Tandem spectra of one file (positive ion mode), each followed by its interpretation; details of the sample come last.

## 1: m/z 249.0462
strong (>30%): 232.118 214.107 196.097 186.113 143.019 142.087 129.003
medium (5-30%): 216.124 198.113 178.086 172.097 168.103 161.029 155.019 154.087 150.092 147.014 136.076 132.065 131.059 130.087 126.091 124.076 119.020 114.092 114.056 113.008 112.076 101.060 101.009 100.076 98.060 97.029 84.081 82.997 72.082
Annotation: Unassigned. Eluted at 0.2 min.

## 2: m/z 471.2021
strong (>30%): 425.196 [C25H29O6+ loss of CH2O2] 161.061 [C10H9O2+]
medium (5-30%): 471.207 [C26H31O8+ (precursor)] 453.189 427.210 426.199 407.185 [C25H27O5+ loss of CH2O2 + H2O] 365.176 [C23H25O4+] 347.164 [C23H23O3+] 297.149 [C19H21O3+] 295.134 [C19H19O3+] 281.119 279.136 261.125 253.123 [C17H17O2+] 225.089 223.108 215.108 [C14H15O2+] 213.091 [C14H13O2+] 205.050 [C11H9O4+] 197.095 187.074 180.102 175.077 [C11H11O2+] 173.095 169.061 163.073 162.065 159.116 159.079 147.083 133.065 [C9H9O+] 121.065 [C8H9O+] 105.071 95.050 95.012
Annotation: Tentatively Limonin, CC1(C)OC2CC(=O)OCC23C1CC(=O)C1(C)C3CCC2(C)C(c3ccoc3)OC(=O)C3OC321 (C26H30O8, [M+H]+). Eluted at 3.2 min.
Chance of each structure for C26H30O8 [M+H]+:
  Limonin, CC1(C)OC2CC(=O)OCC23C1CC(=O)C1(C)C3CCC2(C)C(c3ccoc3)OC(=O)C3OC321 (60%)
  none of these (40%)

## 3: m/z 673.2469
strong (>30%): 673.248 [C32H42NaO14+ (precursor)] 203.053 [C6H12NaO6+]
medium (5-30%): 630.264 629.260 [C31H42NaO12+ loss of CO2] 511.193 493.184 [C26H30NaO8+] 449.194 [C25H30NaO6+]
weak (<5%): 512.198 494.185 450.192 415.177 [C23H27O7+] 204.056
Annotation: Tentatively CC1(C)OC2CC(=O)OCC23C1CC(=O)C1(C)C3CCC(C)(C(OC2OC(CO)C(O)C(O)C2O)c2ccoc2)C12OC2C(=O)O or a related isomer (C32H42O14, [M+Na]+). Eluted at 3.2 min.
Chance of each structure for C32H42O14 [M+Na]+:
  CC1(C)OC2CC(=O)OCC23C1CC(=O)C1(C)C3CCC(C)(C(OC2OC(CO)C(O)C(O)C2O)c2ccoc2)C12OC2C(=O)O (56%)
  Ichangin 4-glucoside, CC(C)(O)C1CC(=O)C2(C)C(CCC3(C)C(c4ccoc4)OC(=O)C4OC432)C12COC(=O)CC2OC1OC(CO)C(O)C(O)C1O (5%)
  none of these (39%)

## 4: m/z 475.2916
strong (>30%): 229.155 [C11H21N2O3+]
medium (5-30%): 230.159 219.149 [C13H19N2O+] 120.082 [C8H10N+] 70.066 [C4H8N+]
Annotation: Likely formula C25H38N4O5 ([M+H]+, ion C25H39N4O5+). A better scan would help confirm this. Eluted at 3.6 min.
Chance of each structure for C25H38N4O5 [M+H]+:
  CCC(C)C(NC(=O)C1CCCN1C(=O)C(Cc1ccccc1)NC(=O)C(N)C(C)C)C(=O)O (in silico) (12%)
  CC(C)CC(NC(=O)C1CCCN1C(=O)C(Cc1ccccc1)NC(=O)C(N)C(C)C)C(=O)O (in silico) (5%)
  none of these (83%)

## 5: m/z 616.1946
strong (>30%): 558.011 540.010 477.987 177.111 133.086 102.068 89.060
medium (5-30%): 475.995 455.986 413.981 395.968 393.973 331.954 289.941 232.128 [C15H20S+•] 166.089 [C6H16NO2S+] 146.093 [C5H12N3O2+] 144.077 [C5H10N3O2+] 124.079 120.079 73.027
Annotation: Likely formula C33H33N3O5S2 ([M+H]+, ion C33H34N3O5S2+). Eluted at 5.0 min.
Chance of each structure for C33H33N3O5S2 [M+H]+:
  CCOC(=O)c1c(NC(=O)c2ccc(S(=O)(=O)N3CCCc4ccccc43)cc2)sc2c1CCN(Cc1ccccc1)C2 (39%)
  none of these (61%)

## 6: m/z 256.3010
strong (>30%): 256.301 [C17H38N+ (precursor)] 144.176 [C9H22N+]
weak (<5%): 158.926 145.180
Annotation: Ion formula probably C17H38N+. Eluted at 5.5 min.

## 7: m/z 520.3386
strong (>30%): 184.073 [C5H15NO4P+]
medium (5-30%): 520.337 [C26H51NO7P+ (precursor)] 104.108 [C5H14NO+]
Annotation: Tentatively the lipid LPC 18:2 (C26H50NO7P, [M+H]+). Eluted at 6.3 min.

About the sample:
Organism or sample type: Homo sapiens
MS platform: maXis
Preparation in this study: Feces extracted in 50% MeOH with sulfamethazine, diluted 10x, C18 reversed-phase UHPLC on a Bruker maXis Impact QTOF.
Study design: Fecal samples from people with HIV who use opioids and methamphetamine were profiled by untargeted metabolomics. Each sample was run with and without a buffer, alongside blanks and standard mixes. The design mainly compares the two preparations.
Run details: material: feces; extract: 50% methanol; clinical group: HIV infection with opioid and methamphetamine addiction; method: C18 RP-UHPLC, Bruker maXis Impact; treatment: no buffer
Data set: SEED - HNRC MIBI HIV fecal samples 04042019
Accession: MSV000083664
